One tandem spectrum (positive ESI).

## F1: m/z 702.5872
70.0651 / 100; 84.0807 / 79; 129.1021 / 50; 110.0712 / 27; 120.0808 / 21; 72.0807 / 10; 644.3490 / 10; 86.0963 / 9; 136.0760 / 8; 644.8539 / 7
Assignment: Fragments with one fitting formula: 136.0760 C8H10NO+, 129.1021 C6H13N2O+, 120.0808 C8H10N+, 110.0712 C5H8N3+, 86.0963 C5H12N+, 84.0807 C5H10N+, 72.0807 C4H10N+, 70.0651 C4H8N+. Commonly read as 120.0808 (phenylalanine immonium), 110.0712 (histidine immonium), 84.0807 (lysine or pipecolate immonium), though other structures fit. It comes off at 225 s.

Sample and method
Organism or sample type: Mus musculus
Acquired on: Q Exactive
Extract: 70% methanol
Material: jejunum
Genotype: Baat knockout
Title: BAAT knockout mouse metabolome
